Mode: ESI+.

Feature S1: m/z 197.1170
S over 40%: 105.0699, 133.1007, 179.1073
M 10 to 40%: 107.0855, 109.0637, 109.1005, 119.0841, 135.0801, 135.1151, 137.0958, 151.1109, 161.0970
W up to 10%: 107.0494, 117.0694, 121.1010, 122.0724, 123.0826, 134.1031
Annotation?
Likely Loliolide, CC1(C)CC(O)CC2(C)OC(=O)C=C12 (C11H16O3, [M+H]+). Confidence 0.84. RT = 3.1 min.
Assigned peaks: 105.0699 = C8H9+; 107.0494 = C7H7O+; 107.0855 = C8H11+; 109.0637 = C7H9O+; 109.1005 = C8H13+; 117.0694 = C9H9+; 135.0801 = C9H11O+; 137.0958 = C9H13O+; 151.1109 = C10H15O+; 179.1073 = C11H15O2+
Candidates for C11H16O3 [M+H]+, with the chance of each: Loliolide, CC1(C)CC(O)CC2(C)OC(=O)C=C12, p=0.84; not listed, p=0.16

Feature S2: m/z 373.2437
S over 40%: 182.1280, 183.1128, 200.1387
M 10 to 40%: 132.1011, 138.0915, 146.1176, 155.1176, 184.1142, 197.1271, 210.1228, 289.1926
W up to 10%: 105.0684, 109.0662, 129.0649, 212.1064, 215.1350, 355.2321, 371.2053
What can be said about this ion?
Tentative composition C17H33N4O5+. This ion alone may not settle the call. Confidence 0.88. RT = 3.0 min.
Assigned peaks: 129.0649 = C5H9N2O2+; 132.1011 = C6H14NO2+; 138.0915 = C8H12NO+; 146.1176 = C7H16NO2+; 155.1176 = C8H15N2O+; 182.1280 = C9H16N3O+; 183.1128 = C9H15N2O2+; 200.1387 = C9H18N3O2+; 210.1228 = C10H16N3O2+; 212.1064 = C14H14NO+; 355.2321 = C17H31N4O4+

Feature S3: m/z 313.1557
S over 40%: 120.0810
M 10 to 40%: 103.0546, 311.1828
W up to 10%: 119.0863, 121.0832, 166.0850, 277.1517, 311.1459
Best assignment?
Likely Phe-Phe, NC(Cc1ccccc1)C(=O)NC(Cc1ccccc1)C(=O)O or a close isomer (C18H20N2O3, [M+H]+). Likely class: Carboxylic acids and derivatives. Confidence 0.74. RT = 3.1 min.
Assigned peaks: 103.0546 = C8H7+; 120.0810 = C8H10N+
Candidates for C18H20N2O3 [M+H]+, with the chance of each: Phe-Phe, NC(Cc1ccccc1)C(=O)NC(Cc1ccccc1)C(=O)O, p=0.74; not listed, p=0.26

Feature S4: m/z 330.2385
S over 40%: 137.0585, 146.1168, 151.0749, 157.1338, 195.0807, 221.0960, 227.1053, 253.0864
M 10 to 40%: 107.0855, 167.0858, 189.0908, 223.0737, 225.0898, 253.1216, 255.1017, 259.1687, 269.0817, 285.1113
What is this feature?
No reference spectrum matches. Formula candidates: C16H32N3O4+ 0.14. By mass alone: 157.1338 C8H17N2O+, 107.0855 C8H11+. RT = 3.4 min

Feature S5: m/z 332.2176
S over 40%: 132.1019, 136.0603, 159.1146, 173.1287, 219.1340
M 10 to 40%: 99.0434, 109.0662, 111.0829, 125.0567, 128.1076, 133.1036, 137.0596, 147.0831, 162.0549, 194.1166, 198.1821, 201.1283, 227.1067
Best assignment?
Composition C15H30N3O5+; not identified further. RT = 3.0 min

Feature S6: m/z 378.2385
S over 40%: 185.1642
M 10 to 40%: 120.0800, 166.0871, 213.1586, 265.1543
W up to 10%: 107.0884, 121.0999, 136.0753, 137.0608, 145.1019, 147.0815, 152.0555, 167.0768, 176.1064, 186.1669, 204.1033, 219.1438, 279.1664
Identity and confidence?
Likely formula C20H31N3O4 ([M+H]+, ion C20H32N3O4+). A better scan would help confirm this. Confidence 0.74. RT = 3.2 min.
Assigned peaks: 120.0800 = C8H10N+; 136.0753 = C8H10NO+; 166.0871 = C9H12NO2+; 176.1064 = C11H14NO+; 185.1642 = C10H21N2O+; 213.1586 = C11H21N2O2+; 265.1543 = C14H21N2O3+
Candidates for C20H31N3O4 [M+H]+, with the chance of each: Phe-Val-Ile, CCC(C)C(NC(=O)C(NC(=O)C(N)Cc1ccccc1)C(C)C)C(=O)O, p=0.11; Leu-Val-Phe, CC(C)CC(N)C(=O)NC(C(=O)NC(Cc1ccccc1)C(=O)O)C(C)C, p=0.05; Phe-Ile-Val, CCC(C)C(NC(=O)C(N)Cc1ccccc1)C(=O)NC(C(=O)O)C(C)C, p=0.04; Ile-Val-Phe, CCC(C)C(N)C(=O)NC(C(=O)NC(Cc1ccccc1)C(=O)O)C(C)C, p=0.03; Val-Ile-Phe, CCC(C)C(NC(=O)C(N)C(C)C)C(=O)NC(Cc1ccccc1)C(=O)O, p=0.03; not listed, p=0.74

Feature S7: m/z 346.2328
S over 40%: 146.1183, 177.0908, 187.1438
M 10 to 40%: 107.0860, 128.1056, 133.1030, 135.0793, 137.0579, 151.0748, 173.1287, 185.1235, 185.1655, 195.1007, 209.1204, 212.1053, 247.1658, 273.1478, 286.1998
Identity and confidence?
Tentative composition C16H32N3O5+. A better scan would help confirm this. Confidence 0.81. RT = 3.2 min.
Assigned peaks: 107.0860 = C8H11+; 135.0793 = C7H9N3+•; 137.0579 = C6H7N3O+•; 146.1183 = C7H16NO2+; 151.0748 = C9H11O2+; 173.1287 = C8H17N2O2+; 177.0908 = C11H13O2+; 185.1655 = C10H21N2O+; 187.1438 = C9H19N2O2+; 247.1658 = C11H23N2O4+; 286.1998 = C15H28NO4+

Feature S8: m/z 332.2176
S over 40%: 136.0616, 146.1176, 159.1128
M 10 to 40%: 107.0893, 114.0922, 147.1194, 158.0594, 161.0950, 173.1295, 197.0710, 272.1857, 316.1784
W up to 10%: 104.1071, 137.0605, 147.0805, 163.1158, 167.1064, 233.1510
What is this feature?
Tentative composition C15H30N3O5+. Confidence 0.60. RT = 3.1 min.
Assigned peaks: 104.1071 = C5H14NO+; 114.0922 = C6H12NO+; 137.0605 = C8H9O2+; 146.1176 = C7H16NO2+; 147.0805 = C10H11O+; 158.0594 = C10H8NO+; 159.1128 = C7H15N2O2+; 167.1064 = C10H15O2+; 272.1857 = C14H26NO4+

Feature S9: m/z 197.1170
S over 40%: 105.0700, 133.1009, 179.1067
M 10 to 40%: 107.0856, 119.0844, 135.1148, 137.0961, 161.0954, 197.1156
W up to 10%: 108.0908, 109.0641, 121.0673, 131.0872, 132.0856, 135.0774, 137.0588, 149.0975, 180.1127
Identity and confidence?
Likely Loliolide, CC1(C)CC(O)CC2(C)OC(=O)C=C12 (C11H16O3, [M+H]+). Confidence 0.85. RT = 3.1 min.
Assigned peaks: 105.0700 = C8H9+; 107.0856 = C8H11+; 109.0641 = C7H9O+; 137.0588 = C8H9O2+; 137.0961 = C9H13O+; 161.0954 = C11H13O+; 179.1067 = C11H15O2+; 197.1156 = C11H17O3+ (precursor)
Candidates for C11H16O3 [M+H]+, with the chance of each: Loliolide, CC1(C)CC(O)CC2(C)OC(=O)C=C12, p=0.85; not listed, p=0.15

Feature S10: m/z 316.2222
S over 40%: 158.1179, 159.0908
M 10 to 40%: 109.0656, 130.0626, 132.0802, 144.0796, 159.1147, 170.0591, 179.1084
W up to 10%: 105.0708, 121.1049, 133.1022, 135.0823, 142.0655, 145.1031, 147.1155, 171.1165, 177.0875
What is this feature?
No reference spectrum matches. No formula scored well. By mass alone: 158.1179 C8H16NO2+. RT = 3.2 min

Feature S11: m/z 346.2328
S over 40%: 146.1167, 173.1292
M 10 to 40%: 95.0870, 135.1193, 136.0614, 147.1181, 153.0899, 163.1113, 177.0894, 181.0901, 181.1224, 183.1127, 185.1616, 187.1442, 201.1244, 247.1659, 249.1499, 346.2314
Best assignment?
Tentative composition C16H32N3O5+. A better scan would help confirm this. Confidence 0.81. RT = 3.2 min.
Assigned peaks: 146.1167 = C7H16NO2+; 153.0899 = C7H11N3O+•; 163.1113 = C11H15O+; 173.1292 = C8H17N2O2+; 177.0894 = C9H11N3O+•; 181.1224 = C11H17O2+; 183.1127 = C9H15N2O2+; 187.1442 = C9H19N2O2+; 247.1659 = C11H23N2O4+; 346.2314 = C16H32N3O5+ (precursor)

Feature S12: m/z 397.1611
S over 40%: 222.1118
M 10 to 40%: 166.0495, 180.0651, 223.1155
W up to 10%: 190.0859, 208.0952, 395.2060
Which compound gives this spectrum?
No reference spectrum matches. No formula scored well. RT = 3.4 min

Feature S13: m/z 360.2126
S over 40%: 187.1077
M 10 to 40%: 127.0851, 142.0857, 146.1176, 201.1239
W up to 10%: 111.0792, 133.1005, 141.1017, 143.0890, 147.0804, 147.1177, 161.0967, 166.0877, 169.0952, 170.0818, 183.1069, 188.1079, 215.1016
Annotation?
Tentative composition C16H30N3O6+. A better scan would help confirm this. Confidence 0.79. RT = 3.1 min.
Assigned peaks: 141.1017 = C7H13N2O+; 142.0857 = C7H12NO2+; 146.1176 = C7H16NO2+; 161.0967 = C11H13O+; 170.0818 = C8H12NO3+; 187.1077 = C8H15N2O3+; 201.1239 = C9H17N2O3+

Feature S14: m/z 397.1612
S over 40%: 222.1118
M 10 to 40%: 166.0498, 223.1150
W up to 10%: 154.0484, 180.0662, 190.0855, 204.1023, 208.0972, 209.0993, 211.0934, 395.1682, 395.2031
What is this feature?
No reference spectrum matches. No formula scored well. RT = 3.4 min

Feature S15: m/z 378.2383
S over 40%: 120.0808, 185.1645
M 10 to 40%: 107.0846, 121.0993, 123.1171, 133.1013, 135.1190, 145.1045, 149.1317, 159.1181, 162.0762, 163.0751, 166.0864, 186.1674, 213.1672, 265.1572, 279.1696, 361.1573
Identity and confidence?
Tentative composition C20H32N3O4+. Confidence 0.63. RT = 3.3 min.
Assigned peaks: 107.0846 = C8H11+; 120.0808 = C8H10N+; 123.1171 = C9H15+; 149.1317 = C11H17+; 162.0762 = C6H12NO4+; 163.0751 = C10H11O2+; 166.0864 = C9H12NO2+; 185.1645 = C10H21N2O+; 279.1696 = C15H23N2O3+
Candidates for C20H31N3O4 [M+H]+, with the chance of each: Val-Ile-Phe, CCC(C)C(NC(=O)C(N)C(C)C)C(=O)NC(Cc1ccccc1)C(=O)O, p=0.20; Ile-Val-Phe, CCC(C)C(N)C(=O)NC(C(=O)NC(Cc1ccccc1)C(=O)O)C(C)C, p=0.16; Val-Leu-Phe, CC(C)CC(NC(=O)C(N)C(C)C)C(=O)NC(Cc1ccccc1)C(=O)O, p=0.09; Leu-Val-Phe, CC(C)CC(N)C(=O)NC(C(=O)NC(Cc1ccccc1)C(=O)O)C(C)C, p=0.05; not listed, p=0.50

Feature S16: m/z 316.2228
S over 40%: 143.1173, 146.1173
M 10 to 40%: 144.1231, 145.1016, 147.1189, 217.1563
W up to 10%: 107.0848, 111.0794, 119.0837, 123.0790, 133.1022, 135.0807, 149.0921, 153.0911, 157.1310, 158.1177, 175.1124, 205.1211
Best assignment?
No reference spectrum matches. Formula candidates: C15H30N3O4+ 0.30. By mass alone: 158.1177 C8H16NO2+, 149.0921 C5H13N2O3+, 107.0848 C8H11+. RT = 3.1 min

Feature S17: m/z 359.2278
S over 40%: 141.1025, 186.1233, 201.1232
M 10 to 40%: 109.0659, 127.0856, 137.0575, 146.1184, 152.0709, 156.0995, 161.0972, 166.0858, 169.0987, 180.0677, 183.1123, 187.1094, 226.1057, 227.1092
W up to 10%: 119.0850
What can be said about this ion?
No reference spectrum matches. No formula scored well. By mass alone: 152.0709 C8H10NO2+, 141.1025 C7H13N2O+, 119.0850 C9H11+. RT = 3.0 min

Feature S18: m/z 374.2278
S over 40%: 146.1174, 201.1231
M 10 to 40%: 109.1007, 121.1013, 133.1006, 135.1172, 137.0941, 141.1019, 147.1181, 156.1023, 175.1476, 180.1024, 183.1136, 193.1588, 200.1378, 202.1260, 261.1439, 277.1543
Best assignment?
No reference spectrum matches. Formula candidates: C17H32N3O6+ 0.26. By mass alone: 156.1023 C8H14NO2+, 146.1174 C7H16NO2+, 135.1172 C10H15+, 109.1007 C8H13+. RT = 3.4 min

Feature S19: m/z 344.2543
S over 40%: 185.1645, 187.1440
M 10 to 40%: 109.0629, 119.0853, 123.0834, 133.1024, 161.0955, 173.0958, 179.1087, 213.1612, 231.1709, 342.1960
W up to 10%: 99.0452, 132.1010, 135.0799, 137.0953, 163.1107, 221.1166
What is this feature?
Likely formula C17H33N3O4 ([M+H]+, ion C17H34N3O4+). A better scan would help confirm this. Confidence 0.70. RT = 3.1 min.
Assigned peaks: 109.0629 = C5H7N3+•; 119.0853 = C9H11+; 132.1010 = C6H14NO2+; 135.0799 = C9H11O+; 137.0953 = C9H13O+; 161.0955 = C11H13O+; 173.0958 = C12H13O+; 185.1645 = C10H21N2O+; 187.1440 = C9H19N2O2+; 231.1709 = C11H23N2O3+
Candidates for C17H33N3O4 [M+H]+, with the chance of each: Val-Ile-Ile, CCC(C)C(NC(=O)C(NC(=O)C(N)C(C)C)C(C)CC)C(=O)O, p=0.23; Val-Leu-Ile, CCC(C)C(NC(=O)C(CC(C)C)NC(=O)C(N)C(C)C)C(=O)O, p=0.09; Val-Ile-Leu, CCC(C)C(NC(=O)C(N)C(C)C)C(=O)NC(CC(C)C)C(=O)O, p=0.03; not listed, p=0.65

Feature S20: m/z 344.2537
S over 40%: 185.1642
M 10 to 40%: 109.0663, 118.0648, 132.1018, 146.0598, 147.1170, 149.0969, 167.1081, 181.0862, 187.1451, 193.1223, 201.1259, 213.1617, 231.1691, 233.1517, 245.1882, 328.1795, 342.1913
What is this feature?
Likely formula C17H33N3O4 ([M+H]+, ion C17H34N3O4+). A better scan would help confirm this. Confidence 0.70. RT = 3.1 min.
Assigned peaks: 118.0648 = C8H8N+; 132.1018 = C6H14NO2+; 146.0598 = C9H8NO+; 147.1170 = C11H15+; 149.0969 = C10H13O+; 181.0862 = C10H13O3+; 185.1642 = C10H21N2O+; 231.1691 = C11H23N2O3+; 245.1882 = C15H23N3+•
Candidates for C17H33N3O4 [M+H]+, with the chance of each: Val-Ile-Ile, CCC(C)C(NC(=O)C(NC(=O)C(N)C(C)C)C(C)CC)C(=O)O, p=0.23; Val-Leu-Ile, CCC(C)C(NC(=O)C(CC(C)C)NC(=O)C(N)C(C)C)C(=O)O, p=0.09; Val-Ile-Leu, CCC(C)C(NC(=O)C(N)C(C)C)C(=O)NC(CC(C)C)C(=O)O, p=0.03; not listed, p=0.65

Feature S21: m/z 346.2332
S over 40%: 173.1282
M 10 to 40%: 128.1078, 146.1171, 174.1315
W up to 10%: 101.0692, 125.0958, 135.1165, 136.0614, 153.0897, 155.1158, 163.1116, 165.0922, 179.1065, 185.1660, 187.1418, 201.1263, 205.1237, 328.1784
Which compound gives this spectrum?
Tentative composition C16H32N3O5+. Confidence 0.83. RT = 3.1 min.
Assigned peaks: 125.0958 = C8H13O+; 128.1078 = C7H14NO+; 135.1165 = C10H15+; 146.1171 = C7H16NO2+; 163.1116 = C11H15O+; 173.1282 = C8H17N2O2+; 179.1065 = C11H15O2+; 201.1263 = C14H17O+

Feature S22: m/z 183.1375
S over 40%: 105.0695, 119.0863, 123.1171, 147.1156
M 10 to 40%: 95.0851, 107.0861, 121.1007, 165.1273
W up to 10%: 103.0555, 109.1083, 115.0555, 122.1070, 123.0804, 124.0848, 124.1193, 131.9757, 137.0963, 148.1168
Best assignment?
Likely formula C11H18O2 ([M+H]+, ion C11H19O2+). A better scan would help confirm this. Confidence 0.87. RT = 3.3 min.
Assigned peaks: 95.0851 = C7H11+; 105.0695 = C8H9+; 107.0861 = C8H11+; 119.0863 = C9H11+; 123.0804 = C8H11O+; 123.1171 = C9H15+; 137.0963 = C9H13O+; 165.1273 = C11H17O+

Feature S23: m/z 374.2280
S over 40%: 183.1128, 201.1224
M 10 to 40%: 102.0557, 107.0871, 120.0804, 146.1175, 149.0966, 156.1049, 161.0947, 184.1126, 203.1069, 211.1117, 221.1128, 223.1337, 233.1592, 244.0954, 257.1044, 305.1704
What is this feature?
Tentative composition C17H32N3O6+. Confidence 0.58. RT = 3.1 min.
Assigned peaks: 102.0557 = C4H8NO2+; 120.0804 = C8H10N+; 146.1175 = C7H16NO2+; 149.0966 = C10H13O+; 161.0947 = C9H11N3+•; 183.1128 = C9H15N2O2+; 184.1126 = C13H14N+; 201.1224 = C9H17N2O3+; 203.1069 = C13H15O2+; 211.1117 = C15H15O+; 221.1128 = C8H17N2O5+; 223.1337 = C13H19O3+; 305.1704 = C13H25N2O6+

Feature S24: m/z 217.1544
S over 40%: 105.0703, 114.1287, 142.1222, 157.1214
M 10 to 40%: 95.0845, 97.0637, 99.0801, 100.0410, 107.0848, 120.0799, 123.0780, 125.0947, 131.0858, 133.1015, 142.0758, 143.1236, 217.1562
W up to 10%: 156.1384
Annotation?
Likely formula C10H20N2O3 ([M+H]+, ion C10H21N2O3+). Likely class: Carboxylic acids and derivatives. Confidence 0.73. RT = 3.2 min.
Assigned peaks: 95.0845 = C7H11+; 97.0637 = C6H9O+; 99.0801 = C6H11O+; 105.0703 = C8H9+; 107.0848 = C8H11+; 120.0799 = C8H10N+; 142.1222 = C8H16NO+; 156.1384 = C9H18NO+; 157.1214 = C9H17O2+; 217.1562 = C10H21N2O3+ (precursor)

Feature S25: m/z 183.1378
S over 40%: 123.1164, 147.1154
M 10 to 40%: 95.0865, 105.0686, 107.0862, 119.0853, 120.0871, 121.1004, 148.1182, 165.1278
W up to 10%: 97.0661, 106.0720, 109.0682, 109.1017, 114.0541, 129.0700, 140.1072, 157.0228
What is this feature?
Likely formula C11H18O2 ([M+H]+, ion C11H19O2+). A better scan would help confirm this. Confidence 0.87. RT = 3.3 min.
Assigned peaks: 107.0862 = C8H11+; 109.1017 = C8H13+; 119.0853 = C9H11+; 123.1164 = C9H15+; 165.1278 = C11H17O+

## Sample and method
Organism or sample type: Atta texana
Acquired on: maXis
This injection: material: fungus garden; extract: dichloromethane-methanol (2:1); setting: fungus garden layer A; method: C18 reversed phase LC, maXis Q-TOF, ESI positive
Title: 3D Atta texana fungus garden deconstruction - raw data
